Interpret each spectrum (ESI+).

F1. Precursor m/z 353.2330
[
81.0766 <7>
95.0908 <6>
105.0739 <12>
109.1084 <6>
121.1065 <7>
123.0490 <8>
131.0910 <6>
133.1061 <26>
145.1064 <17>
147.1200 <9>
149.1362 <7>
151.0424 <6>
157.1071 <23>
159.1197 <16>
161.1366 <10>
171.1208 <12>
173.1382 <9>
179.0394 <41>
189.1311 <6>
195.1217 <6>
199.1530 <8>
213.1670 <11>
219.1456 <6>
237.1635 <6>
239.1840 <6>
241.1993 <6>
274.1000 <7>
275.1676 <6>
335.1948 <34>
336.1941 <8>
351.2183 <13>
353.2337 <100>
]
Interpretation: Tentative composition C20H33O5+. This scan alone may not settle the call. Some main peaks are unassigned, so the spectrum may be mixed. RT = 317 s

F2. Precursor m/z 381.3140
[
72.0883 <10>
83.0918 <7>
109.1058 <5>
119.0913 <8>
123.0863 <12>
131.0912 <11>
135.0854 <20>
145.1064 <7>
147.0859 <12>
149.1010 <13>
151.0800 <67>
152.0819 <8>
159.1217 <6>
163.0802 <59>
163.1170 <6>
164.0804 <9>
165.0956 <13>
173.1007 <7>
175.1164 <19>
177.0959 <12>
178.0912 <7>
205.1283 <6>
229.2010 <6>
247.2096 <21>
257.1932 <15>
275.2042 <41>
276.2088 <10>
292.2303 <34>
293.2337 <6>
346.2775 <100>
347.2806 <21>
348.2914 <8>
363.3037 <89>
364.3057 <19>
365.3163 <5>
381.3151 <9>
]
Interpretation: Tentative composition C22H41N2O3+. This scan alone may not settle the call. Some main peaks are unassigned, so the spectrum may be mixed. RT = 321 s

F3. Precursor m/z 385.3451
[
72.0870 <10>
93.0751 <4>
95.0912 <7>
109.1064 <4>
135.1224 <6>
332.2988 <7> C22H38NO+ (2 H2O + NH3 lost)
350.3093 <100> C22H40NO2+ (H2O + NH3 lost)
351.3111 <23>
367.3358 <53> C22H43N2O2+ (H2O lost)
368.3375 <14>
383.2436 <26>
385.3463 <5> C22H45N2O3+ precursor
]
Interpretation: Likely formula C22H44N2O3 ([M+H]+, ion C22H45N2O3+). RT = 326 s

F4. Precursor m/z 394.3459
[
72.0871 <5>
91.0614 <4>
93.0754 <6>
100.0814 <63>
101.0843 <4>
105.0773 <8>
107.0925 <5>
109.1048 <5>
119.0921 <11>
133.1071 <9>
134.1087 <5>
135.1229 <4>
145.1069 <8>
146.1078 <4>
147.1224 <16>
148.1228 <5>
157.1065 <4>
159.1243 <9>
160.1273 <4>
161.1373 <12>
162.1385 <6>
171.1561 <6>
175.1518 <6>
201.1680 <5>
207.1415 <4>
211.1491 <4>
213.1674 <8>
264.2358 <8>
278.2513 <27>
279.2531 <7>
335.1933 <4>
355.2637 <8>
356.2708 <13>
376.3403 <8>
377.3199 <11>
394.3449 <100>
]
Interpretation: Precursor loses NH3 to 377.3199. RT = 327 s

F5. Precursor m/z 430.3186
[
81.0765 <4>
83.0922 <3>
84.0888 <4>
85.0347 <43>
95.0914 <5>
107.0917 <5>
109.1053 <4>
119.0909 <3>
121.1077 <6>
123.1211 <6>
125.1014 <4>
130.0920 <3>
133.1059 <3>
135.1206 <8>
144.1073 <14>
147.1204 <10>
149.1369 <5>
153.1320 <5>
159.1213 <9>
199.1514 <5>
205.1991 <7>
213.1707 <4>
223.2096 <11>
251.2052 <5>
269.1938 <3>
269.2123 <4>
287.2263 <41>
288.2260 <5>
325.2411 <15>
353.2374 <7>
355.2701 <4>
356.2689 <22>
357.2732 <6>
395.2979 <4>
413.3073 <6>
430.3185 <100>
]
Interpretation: Composition C23H44NO6+; not identified further. This scan alone may not settle the call. Some main peaks are unassigned, so the spectrum may be mixed. RT = 328 s

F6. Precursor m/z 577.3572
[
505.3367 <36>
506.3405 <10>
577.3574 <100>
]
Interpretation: Likely formula C27H54O11 ([M+Na]+, ion C27H54NaO11+). Class: Organooxygen compounds. Another ion of the same compound would help confirm this. RT = 332 s

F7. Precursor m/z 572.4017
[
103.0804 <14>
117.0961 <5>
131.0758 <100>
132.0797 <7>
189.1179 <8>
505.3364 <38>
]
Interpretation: Composition C27H58NO11+; not identified further. This scan alone may not settle the call. Some main peaks are unassigned, so the spectrum may be mixed. RT = 333 s

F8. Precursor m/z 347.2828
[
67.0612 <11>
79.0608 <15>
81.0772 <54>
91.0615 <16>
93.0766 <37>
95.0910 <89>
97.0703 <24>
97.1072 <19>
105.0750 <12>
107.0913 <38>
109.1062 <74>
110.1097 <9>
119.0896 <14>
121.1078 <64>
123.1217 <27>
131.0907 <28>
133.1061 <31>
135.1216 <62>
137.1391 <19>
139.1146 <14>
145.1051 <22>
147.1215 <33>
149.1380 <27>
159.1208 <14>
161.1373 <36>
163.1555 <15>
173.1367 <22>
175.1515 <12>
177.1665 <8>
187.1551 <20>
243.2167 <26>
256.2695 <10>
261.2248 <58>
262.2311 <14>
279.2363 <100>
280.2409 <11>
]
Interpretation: Tentative composition C19H39O5+. This scan alone may not settle the call. Some main peaks are unassigned, so the spectrum may be mixed. RT = 334 s

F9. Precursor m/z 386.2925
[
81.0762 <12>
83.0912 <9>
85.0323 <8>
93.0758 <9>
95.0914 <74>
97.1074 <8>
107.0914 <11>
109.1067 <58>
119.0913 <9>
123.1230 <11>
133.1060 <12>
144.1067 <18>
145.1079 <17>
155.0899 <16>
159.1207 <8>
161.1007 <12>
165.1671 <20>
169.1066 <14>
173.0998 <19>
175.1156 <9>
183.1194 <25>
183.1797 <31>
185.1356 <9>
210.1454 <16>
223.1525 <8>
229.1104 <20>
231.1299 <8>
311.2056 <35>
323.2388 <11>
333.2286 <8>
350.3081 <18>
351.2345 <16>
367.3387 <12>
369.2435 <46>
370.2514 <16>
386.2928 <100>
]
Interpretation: Tentative composition C21H40NO5+. This scan alone may not settle the call. Some main peaks are unassigned, so the spectrum may be mixed. RT = 336 s

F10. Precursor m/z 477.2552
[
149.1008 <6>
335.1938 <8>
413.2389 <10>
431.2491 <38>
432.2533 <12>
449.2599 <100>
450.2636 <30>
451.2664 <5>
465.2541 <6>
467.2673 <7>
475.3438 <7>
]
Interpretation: Precursor loses CO to 449.2599, CH2O2 to 431.2491. Ranked ion formulas (unconfirmed): C24H37N4O4S+, score 0.12; C25H38N2O5P+, score 0.11. RT = 338 s

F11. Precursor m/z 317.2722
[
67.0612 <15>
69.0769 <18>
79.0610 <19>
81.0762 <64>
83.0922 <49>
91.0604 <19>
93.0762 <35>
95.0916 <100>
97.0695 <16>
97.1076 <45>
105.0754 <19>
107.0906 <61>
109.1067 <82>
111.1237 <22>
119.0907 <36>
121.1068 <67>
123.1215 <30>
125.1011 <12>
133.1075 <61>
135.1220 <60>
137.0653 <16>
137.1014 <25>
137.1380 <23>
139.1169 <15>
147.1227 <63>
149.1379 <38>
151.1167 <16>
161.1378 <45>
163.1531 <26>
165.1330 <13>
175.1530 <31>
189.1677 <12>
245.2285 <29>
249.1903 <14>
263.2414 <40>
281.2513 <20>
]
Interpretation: Likely formula C18H36O4 ([M+H]+, ion C18H37O4+). Some main peaks are unassigned, so the spectrum may be mixed. RT = 341 s

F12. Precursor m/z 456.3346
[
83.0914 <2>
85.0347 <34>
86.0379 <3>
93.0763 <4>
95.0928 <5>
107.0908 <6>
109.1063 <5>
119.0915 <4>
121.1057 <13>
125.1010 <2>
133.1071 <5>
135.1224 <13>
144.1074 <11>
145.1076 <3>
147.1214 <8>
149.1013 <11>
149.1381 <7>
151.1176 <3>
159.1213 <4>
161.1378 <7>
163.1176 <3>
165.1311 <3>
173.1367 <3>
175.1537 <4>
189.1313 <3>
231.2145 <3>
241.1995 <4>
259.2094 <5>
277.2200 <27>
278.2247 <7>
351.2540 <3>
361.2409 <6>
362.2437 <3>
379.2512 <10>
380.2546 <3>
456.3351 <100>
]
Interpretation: Tentative composition C25H46NO6+. RT = 341 s

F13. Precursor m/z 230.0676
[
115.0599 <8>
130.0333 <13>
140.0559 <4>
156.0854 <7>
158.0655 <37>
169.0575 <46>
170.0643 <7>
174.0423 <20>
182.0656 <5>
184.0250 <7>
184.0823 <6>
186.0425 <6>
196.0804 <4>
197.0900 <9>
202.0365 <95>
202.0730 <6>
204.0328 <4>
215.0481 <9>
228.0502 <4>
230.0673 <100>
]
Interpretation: Precursor loses C2H4 to 202.0365. Ranked ion formulas (unconfirmed): C10H16NOS2+, score 0.39. RT = 342 s

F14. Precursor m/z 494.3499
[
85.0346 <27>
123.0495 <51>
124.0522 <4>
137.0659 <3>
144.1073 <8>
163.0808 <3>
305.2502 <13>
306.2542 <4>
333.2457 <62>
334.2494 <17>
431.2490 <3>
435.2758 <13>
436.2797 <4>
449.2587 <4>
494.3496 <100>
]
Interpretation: Tentative composition C28H48NO6+. This scan alone may not settle the call. RT = 345 s

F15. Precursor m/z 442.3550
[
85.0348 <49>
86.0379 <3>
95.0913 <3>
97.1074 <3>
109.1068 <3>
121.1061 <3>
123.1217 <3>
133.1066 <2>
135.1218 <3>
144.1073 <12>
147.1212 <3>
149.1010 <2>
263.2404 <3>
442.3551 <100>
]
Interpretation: Tentative composition C25H48NO5+. This scan alone may not settle the call. RT = 345 s

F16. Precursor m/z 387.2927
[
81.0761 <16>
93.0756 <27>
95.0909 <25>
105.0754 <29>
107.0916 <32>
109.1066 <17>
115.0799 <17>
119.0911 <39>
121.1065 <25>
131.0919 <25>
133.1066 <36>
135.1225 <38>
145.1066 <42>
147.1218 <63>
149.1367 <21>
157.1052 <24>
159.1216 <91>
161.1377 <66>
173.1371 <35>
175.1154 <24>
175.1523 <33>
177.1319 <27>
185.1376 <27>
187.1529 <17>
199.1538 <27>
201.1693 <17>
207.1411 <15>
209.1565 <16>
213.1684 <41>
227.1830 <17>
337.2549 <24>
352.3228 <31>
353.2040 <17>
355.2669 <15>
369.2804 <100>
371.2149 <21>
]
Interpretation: Tentative composition C25H39O3+. This scan alone may not settle the call. Some main peaks are unassigned, so the spectrum may be mixed. RT = 347 s

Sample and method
Species: Mus musculus
Mass spectrometer: impact
This injection: material: feces; extract: 50% methanol; time: day 28 post-infection; latitude and longitude as deposited: 32.84 N, 117.26 W; treatment: Trypanosoma cruzi infection (CL+Luc); infection phase: post; health: Chagas disease (infected); method: LC-MS C18 positive ESI, maXis Impact
Accession: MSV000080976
